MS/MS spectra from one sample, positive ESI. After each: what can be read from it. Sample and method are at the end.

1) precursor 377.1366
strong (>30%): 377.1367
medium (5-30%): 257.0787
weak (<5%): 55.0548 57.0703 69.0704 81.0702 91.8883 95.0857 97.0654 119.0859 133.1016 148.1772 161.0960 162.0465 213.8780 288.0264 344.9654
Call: Likely formula C21H22O5 ([M+Na]+, ion C21H22NaO5+). (p = 0.80). RT = 249 s.
Assigned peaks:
  55.0548 C4H7+
  57.0703 C4H9+
  69.0704 C5H9+
  81.0702 C6H9+
  95.0857 C7H11+
  97.0654 C6H9O+
  119.0859 C9H11+
  133.1016 C10H13+
  161.0960 C11H13O+
  257.0787 C13H14NaO4+ loss of C8H8O
  377.1367 C21H22NaO5+ (precursor)
Possible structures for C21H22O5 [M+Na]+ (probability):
  isoxanthohumol, COc1cc(O)c(CC=C(C)C)c2c1C(=O)CC(c1ccc(O)cc1)O2: 0.39
  6-Methyl-8-prenylnaringenin, CC(C)=CCc1c(O)c(C)c(O)c2c1OC(c1ccc(O)cc1)CC2=O: 0.04
  Mundulea flavanone B, COc1cc(O)c2c(c1CC=C(C)C)OC(c1ccc(O)cc1)CC2=O: 0.03
  other: 0.54

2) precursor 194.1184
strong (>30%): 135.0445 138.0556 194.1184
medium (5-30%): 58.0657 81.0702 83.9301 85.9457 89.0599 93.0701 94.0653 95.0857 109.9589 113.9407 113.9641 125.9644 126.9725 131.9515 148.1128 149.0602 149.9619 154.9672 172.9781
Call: Likely formula C11H15NO2 ([M+H]+, ion C11H16NO2+). (p = 0.88). RT = 252 s.
Assigned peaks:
  58.0657 C3H8N+ loss of C8H8O2
  81.0702 C6H9+ loss of C5H7NO2
  93.0701 C7H9+ loss of C4H7NO2
  94.0653 C6H8N+ loss of C5H8O2
  95.0857 C7H11+ loss of C4H5NO2
  135.0445 C8H7O2+ loss of C3H9N
  138.0556 C7H8NO2+ loss of C4H8
  148.1128 C10H14N+ loss of CH2O2
  149.0602 C9H9O2+ loss of C2H7N
  194.1184 C11H16NO2+ (precursor)

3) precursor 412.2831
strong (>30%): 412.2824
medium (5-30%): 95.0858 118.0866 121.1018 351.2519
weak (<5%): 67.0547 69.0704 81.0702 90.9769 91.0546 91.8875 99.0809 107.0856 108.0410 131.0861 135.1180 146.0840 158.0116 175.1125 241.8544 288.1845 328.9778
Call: Fragments with one fitting formula: 131.0861 C10H11+, 121.1018 C9H13+, 118.0866 C5H12NO2+, 107.0856 C8H11+, 99.0809 C6H11O+, 95.0858 C7H11+, 91.0546 C7H7+, 81.0702 C6H9+, 69.0704 C5H9+, 67.0547 C5H7+. Formula candidates: C19H43NO6P+, score 0.30. RT = 254 s

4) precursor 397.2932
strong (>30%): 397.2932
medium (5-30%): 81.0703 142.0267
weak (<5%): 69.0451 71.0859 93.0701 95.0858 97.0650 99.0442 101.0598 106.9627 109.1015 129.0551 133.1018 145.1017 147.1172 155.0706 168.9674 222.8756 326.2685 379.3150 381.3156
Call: Fragments with one fitting formula: 155.0706 C8H11O3+, 147.1172 C11H15+, 145.1017 C11H13+, 133.1018 C10H13+, 129.0551 C6H9O3+, 109.1015 C8H13+, 101.0598 C5H9O2+, 99.0442 C5H7O2+, 97.0650 C6H9O+, 95.0858 C7H11+, 93.0701 C7H9+, 81.0703 C6H9+, 71.0859 C5H11+, 69.0451 C3H5N2+. RT = 257 s

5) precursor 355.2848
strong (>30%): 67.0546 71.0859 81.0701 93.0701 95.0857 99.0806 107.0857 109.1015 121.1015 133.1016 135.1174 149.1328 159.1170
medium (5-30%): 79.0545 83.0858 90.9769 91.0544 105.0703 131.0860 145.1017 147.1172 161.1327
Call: Tentatively the lipid MG 18:2 (C21H38O4, [M+H]+). (p = 0.56). RT = 261 s.
Assigned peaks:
  67.0546 C5H7+
  71.0859 C5H11+
  79.0545 C6H7+
  81.0701 C6H9+
  83.0858 C6H11+
  91.0544 C7H7+
  93.0701 C7H9+
  95.0857 C7H11+
  99.0806 C6H11O+
  105.0703 C8H9+
  107.0857 C8H11+
  109.1015 C8H13+
  121.1015 C9H13+
  131.0860 C10H11+
  133.1016 C10H13+
  135.1174 C10H15+
  145.1017 C11H13+
  147.1172 C11H15+
  149.1328 C11H17+
  159.1170 C12H15+ loss of C9H24O4
  161.1327 C12H17+ loss of C9H22O4

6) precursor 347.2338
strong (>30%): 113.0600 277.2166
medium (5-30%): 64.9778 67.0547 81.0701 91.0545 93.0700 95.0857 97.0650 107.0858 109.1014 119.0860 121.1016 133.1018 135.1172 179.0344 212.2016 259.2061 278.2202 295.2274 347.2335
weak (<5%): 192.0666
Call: Tentative composition C20H31N2O3+. (p = 0.61). RT = 261 s.
Assigned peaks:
  67.0547 C5H7+
  81.0701 C6H9+
  91.0545 C7H7+
  93.0700 C7H9+
  95.0857 C7H11+
  97.0650 C6H9O+
  107.0858 C8H11+
  109.1014 C8H13+
  113.0600 C6H9O2+
  119.0860 C9H11+
  121.1016 C9H13+
  133.1018 C10H13+
  135.1172 C10H15+
  192.0666 C10H10NO3+ loss of C10H21N
  212.2016 C13H26NO+ loss of C7H5NO2
  259.2061 C18H27O+ loss of C2H4N2O2
  277.2166 C18H29O2+ loss of C2H2N2O
  347.2335 C20H31N2O3+ (precursor)
Possible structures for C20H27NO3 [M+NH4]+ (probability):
  Trilostane, CC12CCC3C(CCC45OC4C(=O)C(C#N)CC35C)C1CCC2O: 0.15
  other: 0.85

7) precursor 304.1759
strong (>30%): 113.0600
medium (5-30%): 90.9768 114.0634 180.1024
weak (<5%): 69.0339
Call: [M+NH4]+ of C14H22O6; best candidate, uncertain: C=C(C)C(=O)OCCOCCOCCOC(=O)C(=C)C. Likely class: Carboxylic acids and derivatives. (p = 0.51). RT = 262 s.
Assigned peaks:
  113.0600 C6H9O2+ loss of C8H17NO4
Possible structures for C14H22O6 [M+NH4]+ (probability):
  C=C(C)C(=O)OCCOCCOCCOC(=O)C(=C)C: 0.51
  C=C(C)C(=O)OC(C)OC(C)OC(C)OC(=O)C(=C)C: 0.03
  other: 0.46

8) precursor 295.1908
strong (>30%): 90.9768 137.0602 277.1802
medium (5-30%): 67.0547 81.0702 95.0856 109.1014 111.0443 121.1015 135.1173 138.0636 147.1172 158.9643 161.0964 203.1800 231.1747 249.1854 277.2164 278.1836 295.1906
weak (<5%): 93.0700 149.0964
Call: Likely formula C17H26O4 ([M+H]+, ion C17H27O4+). (p = 0.82). RT = 263 s.
Assigned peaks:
  67.0547 C5H7+
  81.0702 C6H9+
  93.0700 C7H9+
  95.0856 C7H11+
  109.1014 C8H13+ loss of C9H14O4
  111.0443 C6H7O2+ loss of C11H20O2
  121.1015 C9H13+ loss of C8H14O4
  135.1173 C10H15+ loss of C7H12O4
  137.0602 C8H9O2+ loss of C9H18O2
  147.1172 C11H15+ loss of C6H12O4
  149.0964 C10H13O+ loss of C7H14O3
  161.0964 C11H13O+ loss of C6H14O3
  203.1800 C15H23+ loss of C2H4O4
  231.1747 C16H23O+ loss of CH2O2 + H2O
  249.1854 C16H25O2+ loss of CH2O2
  277.1802 C17H25O3+ loss of H2O
  295.1906 C17H27O4+ (precursor)

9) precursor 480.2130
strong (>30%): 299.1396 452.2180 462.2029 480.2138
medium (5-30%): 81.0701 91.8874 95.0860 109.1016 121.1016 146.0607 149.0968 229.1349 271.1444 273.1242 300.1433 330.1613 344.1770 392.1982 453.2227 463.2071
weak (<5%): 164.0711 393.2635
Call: Tentative composition C26H30N3O6+. (p = 0.78). RT = 267 s.
Assigned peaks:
  81.0701 C6H9+
  95.0860 C7H11+
  109.1016 C8H13+
  121.1016 C9H13+
  146.0607 C9H8NO+
  149.0968 C10H13O+
  164.0711 C9H10NO2+
  229.1349 C14H17N2O+
  271.1444 C16H19N2O2+
  273.1242 C15H17N2O3+
  299.1396 C17H19N2O3+ loss of C9H11NO3
  330.1613 C21H20N3O+ loss of C5H10O5
  344.1770 C22H22N3O+ loss of C4H8O5
  392.1982 C23H26N3O3+ loss of C3H4O3
  452.2180 C25H30N3O5+ loss of CO
  462.2029 C26H28N3O5+ loss of H2O
  480.2138 C26H30N3O6+ (precursor)
Possible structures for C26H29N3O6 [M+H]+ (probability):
  C=CC1=C(C)C(=Cc2[nH]c(Cc3[nH]c(C=O)c(C)c3CCC(=O)O)c(CCC(=O)O)c2C)NC1=O: 0.05
  C=CC1=C(C)C(=O)NC1=Cc1[nH]c(Cc2[nH]c(C=O)c(C)c2CCC(=O)O)c(CCC(=O)O)c1C: 0.05
  other: 0.90

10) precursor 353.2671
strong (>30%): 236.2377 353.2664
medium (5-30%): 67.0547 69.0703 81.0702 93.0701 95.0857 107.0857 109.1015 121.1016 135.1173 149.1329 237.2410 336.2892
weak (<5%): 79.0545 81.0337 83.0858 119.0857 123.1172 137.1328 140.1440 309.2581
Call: Fragments with one fitting formula: 149.1329 C11H17+, 135.1173 C10H15+, 121.1016 C9H13+, 109.1015 C8H13+, 107.0857 C8H11+, 95.0857 C7H11+, 93.0701 C7H9+, 81.0702 C6H9+, 69.0703 C5H9+, 67.0547 C5H7+. RT = 270 s

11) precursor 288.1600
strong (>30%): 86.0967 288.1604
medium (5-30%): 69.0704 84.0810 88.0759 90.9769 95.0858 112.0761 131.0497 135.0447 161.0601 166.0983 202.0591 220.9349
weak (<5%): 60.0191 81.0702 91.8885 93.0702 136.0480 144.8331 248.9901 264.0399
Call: Tentatively Piperanine, O=C(C=CCCc1ccc2c(c1)OCO2)N1CCCCC1 or a related isomer (C17H21NO3, [M+H]+). Likely class: Benzodioxoles. (p = 0.60). RT = 274 s.
Assigned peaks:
  69.0704 C5H9+
  84.0810 C5H10N+
  86.0967 C5H12N+
  88.0759 C4H10NO+
  93.0702 C7H9+ loss of C10H13NO3
  95.0858 C7H11+ loss of C10H11NO3
  112.0761 C6H10NO+ loss of C11H12O2
  131.0497 C9H7O+ loss of C8H15NO2
  135.0447 C8H7O2+ loss of C9H15NO
  161.0601 C10H9O2+ loss of C7H13NO
  288.1604 C17H22NO3+ (precursor)

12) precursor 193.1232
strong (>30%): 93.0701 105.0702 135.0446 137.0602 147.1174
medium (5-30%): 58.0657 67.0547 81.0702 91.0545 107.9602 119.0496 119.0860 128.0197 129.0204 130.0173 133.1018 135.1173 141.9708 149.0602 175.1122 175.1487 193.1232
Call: [M+H]+ of C12H16O2; best candidate, uncertain: Senkyunolide A, CCCCC1OC(=O)C2=C1CCC=C2. (p = 0.54). RT = 276 s.
Assigned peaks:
  67.0547 C5H7+ loss of C7H10O2
  81.0702 C6H9+ loss of C6H8O2
  91.0545 C7H7+ loss of C5H10O2
  93.0701 C7H9+ loss of C5H8O2
  105.0702 C8H9+ loss of C4H8O2
  119.0496 C8H7O+ loss of C4H10O
  119.0860 C9H11+ loss of C3H6O2
  133.1018 C10H13+ loss of C2H4O2
  135.0446 C8H7O2+ loss of C4H10
  135.1173 C10H15+ loss of C2H2O2
  137.0602 C8H9O2+ loss of C4H8
  147.1174 C11H15+ loss of CH2O2
  149.0602 C9H9O2+ loss of C3H8
  175.1122 C12H15O+ loss of H2O
  193.1232 C12H17O2+ (precursor)
Possible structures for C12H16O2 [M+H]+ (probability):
  Senkyunolide A, CCCCC1OC(=O)C2=C1CCC=C2: 0.54
  other: 0.46

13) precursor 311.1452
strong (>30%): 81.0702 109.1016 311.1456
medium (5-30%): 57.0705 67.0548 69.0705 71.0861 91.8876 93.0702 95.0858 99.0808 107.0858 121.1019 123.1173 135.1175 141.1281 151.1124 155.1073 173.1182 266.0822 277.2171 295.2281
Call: Formula candidates: C11H23N2O8+, score 0.56. If C11H23N2O8+: assigned ions: 173.1182 C9H17O3+, 155.1073 C9H15O2+, 151.1124 C10H15O+, 141.1281 C9H17O+, 135.1175 C10H15+, 123.1173 C9H15+, 121.1019 C9H13+, 109.1016 C8H13+, 107.0858 C8H11+, 99.0808 C6H11O+, 95.0858 C7H11+, 93.0702 C7H9+, 81.0702 C6H9+, 71.0861 C5H11+, 69.0705 C5H9+, 67.0548 C5H7+, 57.0705 C4H9+. RT = 278 s

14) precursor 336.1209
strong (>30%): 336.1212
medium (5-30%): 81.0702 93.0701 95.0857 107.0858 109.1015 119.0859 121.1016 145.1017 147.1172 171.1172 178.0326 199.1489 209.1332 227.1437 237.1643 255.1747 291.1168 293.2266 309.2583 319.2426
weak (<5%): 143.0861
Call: The ion is C18H19NNaO4+. Likely class: Coumarins and derivatives. Another ion of the same compound would help confirm this. (p = 0.98). RT = 280 s.
Assigned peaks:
  81.0702 C6H9+
  93.0701 C7H9+
  95.0857 C7H11+
  107.0858 C8H11+
  109.1015 C8H13+
  119.0859 C9H11+
  121.1016 C9H13+
  143.0861 C11H11+ loss of C7H8NNaO4
  145.1017 C11H13+ loss of C7H6NNaO4
  147.1172 C11H15+ loss of C7H4NNaO4
  171.1172 C13H15+ loss of C5H4NNaO4
  199.1489 C15H19+ loss of C3NNaO4
  209.1332 C16H17+ loss of C2H2NNaO4
  227.1437 C16H19O+ loss of C2NNaO3
  336.1212 C18H19NNaO4+ (precursor)

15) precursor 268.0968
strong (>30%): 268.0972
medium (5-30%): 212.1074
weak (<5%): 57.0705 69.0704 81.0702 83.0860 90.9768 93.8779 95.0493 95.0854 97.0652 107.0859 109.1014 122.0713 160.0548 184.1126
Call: Tentative composition C16H14NO3+. Possibly formed in the source. RT = 280 s

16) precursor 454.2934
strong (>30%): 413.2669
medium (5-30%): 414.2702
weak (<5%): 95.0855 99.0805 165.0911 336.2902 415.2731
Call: Tentative composition C26H41NNaO4+. Another ion of the same compound would help confirm this. (p = 0.78). RT = 282 s.
Assigned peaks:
  413.2669 C24H38NaO4+ loss of C2H3N

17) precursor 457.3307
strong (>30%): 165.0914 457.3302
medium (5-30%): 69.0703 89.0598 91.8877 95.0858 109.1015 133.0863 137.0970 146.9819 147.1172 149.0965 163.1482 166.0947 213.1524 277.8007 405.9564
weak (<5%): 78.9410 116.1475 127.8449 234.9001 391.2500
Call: Fragments with one fitting formula: 163.1482 C12H19+, 149.0965 C10H13O+, 147.1172 C11H15+, 137.0970 C9H13O+, 133.0863 C6H13O3+, 109.1015 C8H13+, 95.0858 C7H11+, 89.0598 C4H9O2+, 69.0703 C5H9+. Formula candidates: C29H45O4+, score 0.09. RT = 284 s

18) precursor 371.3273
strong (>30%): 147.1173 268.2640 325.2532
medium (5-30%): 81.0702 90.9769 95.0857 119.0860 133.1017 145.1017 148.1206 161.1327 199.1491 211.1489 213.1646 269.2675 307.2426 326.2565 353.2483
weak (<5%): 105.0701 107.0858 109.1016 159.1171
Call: Tentative composition C21H43N2O3+. (p = 0.75). RT = 285 s.
Assigned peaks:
  81.0702 C6H9+
  95.0857 C7H11+
  105.0701 C8H9+
  107.0858 C8H11+
  109.1016 C8H13+
  119.0860 C9H11+
  133.1017 C10H13+
  145.1017 C11H13+
  147.1173 C11H15+
  159.1171 C12H15+
  161.1327 C12H17+
  199.1491 C15H19+ loss of C6H24N2O3
  268.2640 C17H34NO+ loss of C4H9NO2

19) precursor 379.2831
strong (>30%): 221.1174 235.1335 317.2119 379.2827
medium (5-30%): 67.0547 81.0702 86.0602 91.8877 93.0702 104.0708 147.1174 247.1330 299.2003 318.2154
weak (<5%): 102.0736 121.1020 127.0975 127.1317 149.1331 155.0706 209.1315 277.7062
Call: Fragments with one fitting formula: 155.0706 C8H11O3+, 149.1331 C11H17+, 147.1174 C11H15+, 121.1020 C9H13+, 104.0708 C4H10NO2+, 93.0702 C7H9+, 86.0602 C4H8NO+, 81.0702 C6H9+, 67.0547 C5H7+. RT = 285 s

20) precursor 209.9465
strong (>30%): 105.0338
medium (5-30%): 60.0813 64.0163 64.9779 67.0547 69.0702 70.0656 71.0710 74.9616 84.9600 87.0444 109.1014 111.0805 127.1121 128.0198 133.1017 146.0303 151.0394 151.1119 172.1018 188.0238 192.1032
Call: Unknown. RT = 293 s

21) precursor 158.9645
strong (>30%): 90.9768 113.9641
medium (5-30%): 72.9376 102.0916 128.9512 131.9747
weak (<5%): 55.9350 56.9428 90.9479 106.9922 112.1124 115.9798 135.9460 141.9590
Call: Likely inorganic or metal-containing ion. A better scan would help confirm this. (p = 0.78). RT = 294 s

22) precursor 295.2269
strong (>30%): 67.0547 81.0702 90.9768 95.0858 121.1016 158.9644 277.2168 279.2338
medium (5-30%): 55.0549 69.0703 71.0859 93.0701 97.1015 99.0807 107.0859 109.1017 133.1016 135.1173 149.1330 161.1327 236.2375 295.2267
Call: Likely formula C18H30O3 ([M+H]+, ion C18H31O3+). (p = 0.83). RT = 297 s.
Assigned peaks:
  55.0549 C4H7+
  67.0547 C5H7+
  69.0703 C5H9+
  71.0859 C5H11+
  81.0702 C6H9+
  93.0701 C7H9+
  95.0858 C7H11+
  97.1015 C7H13+ loss of C11H18O3
  99.0807 C6H11O+ loss of C12H20O2
  107.0859 C8H11+ loss of C10H20O3
  109.1017 C8H13+ loss of C10H18O3
  121.1016 C9H13+ loss of C9H18O3
  133.1016 C10H13+ loss of C8H18O3
  135.1173 C10H15+ loss of C8H16O3
  149.1330 C11H17+ loss of C7H14O3
  161.1327 C12H17+ loss of C6H14O3
  277.2168 C18H29O2+ loss of H2O
  295.2267 C18H31O3+ (precursor)

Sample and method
Instrument: maXis II
Run type: standard
Title: Foodomics - Workshop Dataset
